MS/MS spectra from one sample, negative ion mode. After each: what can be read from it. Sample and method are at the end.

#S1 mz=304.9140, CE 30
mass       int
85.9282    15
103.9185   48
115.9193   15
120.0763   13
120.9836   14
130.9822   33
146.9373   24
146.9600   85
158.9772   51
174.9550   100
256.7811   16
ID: Reads as inorganic or metal-containing ion. Elutes at 2692 s.

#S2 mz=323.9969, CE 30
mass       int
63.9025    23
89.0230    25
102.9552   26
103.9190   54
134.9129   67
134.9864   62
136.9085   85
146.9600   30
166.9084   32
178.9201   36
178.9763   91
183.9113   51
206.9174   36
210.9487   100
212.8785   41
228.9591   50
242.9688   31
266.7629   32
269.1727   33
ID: Reads as inorganic or metal-containing ion. Elutes at 2731 s.

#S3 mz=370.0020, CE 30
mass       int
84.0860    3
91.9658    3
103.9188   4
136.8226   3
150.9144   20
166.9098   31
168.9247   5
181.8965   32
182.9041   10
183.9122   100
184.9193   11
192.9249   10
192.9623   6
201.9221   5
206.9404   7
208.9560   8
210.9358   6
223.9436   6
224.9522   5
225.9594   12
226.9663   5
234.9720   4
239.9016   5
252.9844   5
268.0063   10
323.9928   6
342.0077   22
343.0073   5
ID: Reads as inorganic or metal-containing ion. Elutes at 2732 s.

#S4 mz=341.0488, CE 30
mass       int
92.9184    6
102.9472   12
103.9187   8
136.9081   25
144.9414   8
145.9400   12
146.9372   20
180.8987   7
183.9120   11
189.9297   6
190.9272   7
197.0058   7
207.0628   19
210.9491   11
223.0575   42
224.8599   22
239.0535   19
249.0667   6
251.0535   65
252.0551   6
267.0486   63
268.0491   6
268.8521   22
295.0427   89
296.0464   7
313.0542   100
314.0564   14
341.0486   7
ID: Mass differences fit CO to 313.0542, C2H2O3 to 267.0486. Elutes at 2727 s.

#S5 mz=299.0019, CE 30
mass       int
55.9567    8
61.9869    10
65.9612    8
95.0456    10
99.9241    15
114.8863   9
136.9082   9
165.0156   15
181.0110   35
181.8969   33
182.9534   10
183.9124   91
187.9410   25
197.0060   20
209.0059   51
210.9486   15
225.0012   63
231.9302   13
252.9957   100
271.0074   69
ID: Mass differences fit CO to 271.0074, C2H2O3 to 225.0012. Elutes at 2746 s.

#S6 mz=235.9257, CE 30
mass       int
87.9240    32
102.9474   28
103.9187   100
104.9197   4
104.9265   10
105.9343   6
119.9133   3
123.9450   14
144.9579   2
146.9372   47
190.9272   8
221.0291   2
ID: Reads as inorganic or metal-containing ion. Elutes at 2807 s.

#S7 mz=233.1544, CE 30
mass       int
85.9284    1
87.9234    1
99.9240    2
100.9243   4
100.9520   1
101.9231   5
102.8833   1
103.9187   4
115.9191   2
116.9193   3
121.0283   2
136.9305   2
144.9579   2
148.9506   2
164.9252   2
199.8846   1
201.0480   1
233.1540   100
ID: Reads as inorganic or metal-containing ion. Elutes at 2681 s.

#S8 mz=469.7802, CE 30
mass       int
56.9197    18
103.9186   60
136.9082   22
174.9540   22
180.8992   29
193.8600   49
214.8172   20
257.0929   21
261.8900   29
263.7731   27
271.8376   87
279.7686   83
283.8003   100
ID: Reads as inorganic or metal-containing ion. Elutes at 2810 s.

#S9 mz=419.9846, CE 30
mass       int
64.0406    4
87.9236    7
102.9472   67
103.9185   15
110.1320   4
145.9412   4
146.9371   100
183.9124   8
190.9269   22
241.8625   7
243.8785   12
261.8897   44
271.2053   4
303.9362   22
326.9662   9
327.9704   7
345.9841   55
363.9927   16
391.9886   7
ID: Reads as inorganic or metal-containing ion. Elutes at 2801 s.

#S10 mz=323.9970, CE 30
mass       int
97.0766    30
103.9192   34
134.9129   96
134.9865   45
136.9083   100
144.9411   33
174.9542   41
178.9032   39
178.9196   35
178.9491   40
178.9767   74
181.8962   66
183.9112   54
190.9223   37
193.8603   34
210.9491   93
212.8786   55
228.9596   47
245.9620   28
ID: Reads as inorganic or metal-containing ion. Elutes at 2698 s.

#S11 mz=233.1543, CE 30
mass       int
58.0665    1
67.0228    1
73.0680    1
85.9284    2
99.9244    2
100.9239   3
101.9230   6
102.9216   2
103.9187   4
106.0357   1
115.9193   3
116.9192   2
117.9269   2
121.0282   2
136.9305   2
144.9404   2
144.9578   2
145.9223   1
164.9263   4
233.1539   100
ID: Reads as inorganic or metal-containing ion. Elutes at 2797 s.

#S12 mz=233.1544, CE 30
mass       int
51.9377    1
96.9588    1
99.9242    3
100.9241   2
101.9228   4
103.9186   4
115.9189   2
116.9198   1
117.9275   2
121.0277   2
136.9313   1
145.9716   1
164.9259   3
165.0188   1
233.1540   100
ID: Reads as inorganic or metal-containing ion. Elutes at 2748 s.

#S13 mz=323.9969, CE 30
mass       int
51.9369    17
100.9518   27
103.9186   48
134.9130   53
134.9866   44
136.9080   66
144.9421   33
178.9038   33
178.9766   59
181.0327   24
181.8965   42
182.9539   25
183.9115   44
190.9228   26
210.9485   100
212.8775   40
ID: Reads as inorganic or metal-containing ion. Elutes at 2783 s.

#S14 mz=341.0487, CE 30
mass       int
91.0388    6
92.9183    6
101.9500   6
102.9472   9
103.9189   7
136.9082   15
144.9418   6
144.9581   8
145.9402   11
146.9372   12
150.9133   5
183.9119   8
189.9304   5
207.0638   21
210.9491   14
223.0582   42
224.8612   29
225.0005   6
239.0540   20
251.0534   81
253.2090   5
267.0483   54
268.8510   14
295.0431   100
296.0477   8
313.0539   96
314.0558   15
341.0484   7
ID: Mass differences fit CO to 313.0539, CH2O2 to 295.0431, C2H2O3 to 267.0483. Ranked ion formulas (unconfirmed): C10H17N2O7S2- (58% of fragment height). Elutes at 2694 s.

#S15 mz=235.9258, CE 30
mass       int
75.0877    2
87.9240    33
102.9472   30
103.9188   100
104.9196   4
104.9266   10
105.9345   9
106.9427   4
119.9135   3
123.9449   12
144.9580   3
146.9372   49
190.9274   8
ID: Reads as inorganic or metal-containing ion. Elutes at 2773 s.

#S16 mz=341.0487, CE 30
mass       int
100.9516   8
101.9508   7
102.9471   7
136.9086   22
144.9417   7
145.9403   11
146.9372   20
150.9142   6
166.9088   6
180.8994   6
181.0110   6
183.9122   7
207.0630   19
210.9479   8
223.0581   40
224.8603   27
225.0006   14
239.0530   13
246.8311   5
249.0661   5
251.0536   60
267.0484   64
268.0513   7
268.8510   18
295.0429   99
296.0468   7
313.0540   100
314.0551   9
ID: Mass differences fit CO to 313.0540, C2H2O3 to 267.0484. Elutes at 2777 s.

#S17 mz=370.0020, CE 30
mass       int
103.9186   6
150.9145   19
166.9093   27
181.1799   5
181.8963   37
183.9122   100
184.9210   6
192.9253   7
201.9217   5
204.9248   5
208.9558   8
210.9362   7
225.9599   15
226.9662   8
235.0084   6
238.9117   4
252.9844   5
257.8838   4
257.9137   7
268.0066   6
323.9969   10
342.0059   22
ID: Reads as inorganic or metal-containing ion. Elutes at 2766 s.

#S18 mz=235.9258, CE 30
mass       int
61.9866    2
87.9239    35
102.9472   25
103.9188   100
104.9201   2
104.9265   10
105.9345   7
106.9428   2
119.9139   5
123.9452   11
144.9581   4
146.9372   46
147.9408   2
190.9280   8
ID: Reads as inorganic or metal-containing ion. Elutes at 2707 s.

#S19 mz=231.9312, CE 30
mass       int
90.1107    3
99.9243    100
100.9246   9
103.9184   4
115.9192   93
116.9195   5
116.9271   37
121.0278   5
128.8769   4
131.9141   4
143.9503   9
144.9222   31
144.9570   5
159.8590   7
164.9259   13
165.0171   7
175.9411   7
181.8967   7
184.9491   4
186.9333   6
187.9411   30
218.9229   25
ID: Reads as inorganic or metal-containing ion. Elutes at 2801 s.

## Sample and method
Organism listed for the study: Reticulitermes speratus
Acquired on: Q Exactive
This injection: isolate: WMC_MT552; organism: Reticulitermes speratus; tissue: Worker midgut content
